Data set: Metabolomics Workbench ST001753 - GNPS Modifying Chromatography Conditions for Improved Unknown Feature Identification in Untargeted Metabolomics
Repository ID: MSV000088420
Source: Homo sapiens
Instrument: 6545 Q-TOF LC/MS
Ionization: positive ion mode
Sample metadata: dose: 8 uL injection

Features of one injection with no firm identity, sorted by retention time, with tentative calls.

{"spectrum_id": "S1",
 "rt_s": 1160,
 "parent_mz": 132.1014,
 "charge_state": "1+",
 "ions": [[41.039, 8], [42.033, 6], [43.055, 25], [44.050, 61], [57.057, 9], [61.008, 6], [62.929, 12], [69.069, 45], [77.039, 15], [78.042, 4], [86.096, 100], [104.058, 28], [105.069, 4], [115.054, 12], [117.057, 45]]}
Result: Likely Leucine, CC(C)CC(N)C(=O)O or a close isomer (C6H13NO2, [M+H]+).
Peak formulas, by exact mass: 41.039 C3H5+ | 42.033 C2H4N+ | 43.055 C3H7+ | 44.050 C2H6N+ | 69.069 C5H9+ | 86.096 C5H12N+
Structure candidates for C6H13NO2 [M+H]+, most likely first: Leucine, CC(C)CC(N)C(=O)O (0.77) | other (0.23)

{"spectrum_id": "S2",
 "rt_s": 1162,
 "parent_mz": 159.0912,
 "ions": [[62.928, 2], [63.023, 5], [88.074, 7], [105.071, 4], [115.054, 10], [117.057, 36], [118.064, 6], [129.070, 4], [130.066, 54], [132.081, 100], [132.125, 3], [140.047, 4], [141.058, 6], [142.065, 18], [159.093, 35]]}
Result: C10H11N2+; most likely C10H10N2 as [M+H]+. No structure assigned.
Peak formulas, by exact mass: 63.023 C5H3+ | 105.071 C8H9+ | 115.054 C9H7+ | 117.057 C8H7N+• | 130.066 C9H8N+ | 132.081 C9H10N+ | 142.065 C10H8N+ | 159.093 C10H11N2+ precursor
Structure candidates for C10H10N2 [M+H]+, most likely first: 1,2,3,4-tetrahydropyrrolo[2,3-b]indole, c1ccc2c3c([nH]c2c1)NCC3 (0.15) | other (0.85)

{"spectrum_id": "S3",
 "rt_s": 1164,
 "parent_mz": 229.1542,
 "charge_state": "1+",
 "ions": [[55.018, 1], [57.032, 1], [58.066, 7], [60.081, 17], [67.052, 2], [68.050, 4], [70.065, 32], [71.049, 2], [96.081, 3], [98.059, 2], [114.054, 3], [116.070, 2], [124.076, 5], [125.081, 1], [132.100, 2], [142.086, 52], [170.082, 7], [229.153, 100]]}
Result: Tentatively Tmap, CC(C(=O)N1CCCC1C(=O)[O-])[N+](C)(C)C (C11H21N2O3, [M]+).
Peak formulas, by exact mass: 58.066 C3H8N+ | 60.081 C3H10N+ | 68.050 C4H6N+ | 70.065 C4H8N+ | 96.081 C6H10N+ | 114.054 C5H8NO2+ | 124.076 C7H10NO+ | 142.086 C7H12NO2+ | 170.082 C8H12NO3+ | 229.153 C11H21N2O3+ precursor
Structure candidates for C11H20N2O3 [M]+, most likely first: Tmap, CC(C(=O)N1CCCC1C(=O)[O-])[N+](C)(C)C (0.70) | other (0.30)

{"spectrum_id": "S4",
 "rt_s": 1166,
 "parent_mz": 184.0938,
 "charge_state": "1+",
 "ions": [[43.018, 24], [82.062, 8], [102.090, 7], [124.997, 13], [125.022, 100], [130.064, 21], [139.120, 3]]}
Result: C7H15NNaO3+; most likely C7H15NO3 as [M+Na]+. No structure assigned. This ion alone may not settle the call.
Peak formulas, by exact mass: 43.018 C2H3O+ | 82.062 C3H9NNa+ | 125.022 C4H6NaO3+

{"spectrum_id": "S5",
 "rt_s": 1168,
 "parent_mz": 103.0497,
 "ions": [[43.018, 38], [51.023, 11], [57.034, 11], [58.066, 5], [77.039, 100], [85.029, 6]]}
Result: Low-mass fragments fit 57.034 C3H5O+, 51.023 C4H3+, 43.018 C2H3O+. No confident formula. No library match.

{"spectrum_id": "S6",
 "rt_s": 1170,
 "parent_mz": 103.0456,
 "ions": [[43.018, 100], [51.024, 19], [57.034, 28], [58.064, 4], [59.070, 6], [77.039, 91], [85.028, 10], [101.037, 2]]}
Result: No confident formula. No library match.

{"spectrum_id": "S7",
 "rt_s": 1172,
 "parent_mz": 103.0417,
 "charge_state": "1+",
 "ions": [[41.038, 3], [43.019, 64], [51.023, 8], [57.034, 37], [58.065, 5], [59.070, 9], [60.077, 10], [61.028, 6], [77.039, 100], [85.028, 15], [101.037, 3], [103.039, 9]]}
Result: Low-mass fragments fit 57.034 C3H5O+, 43.019 C2H3O+. No confident formula. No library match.

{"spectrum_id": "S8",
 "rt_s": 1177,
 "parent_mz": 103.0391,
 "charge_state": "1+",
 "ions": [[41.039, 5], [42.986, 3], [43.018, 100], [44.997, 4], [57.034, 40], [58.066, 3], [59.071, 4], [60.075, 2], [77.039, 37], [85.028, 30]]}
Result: Tentatively Acetoacetic acid, CC(=O)CC(=O)O (C4H6O3, [M+H]+).
Peak formulas, by exact mass: 41.039 C3H5+ | 43.018 C2H3O+ | 44.997 CHO2+ | 57.034 C3H5O+ | 85.028 C4H5O2+
Structure candidates for C4H6O3 [M+H]+, most likely first: Acetoacetic acid, CC(=O)CC(=O)O (0.60) | other (0.40)
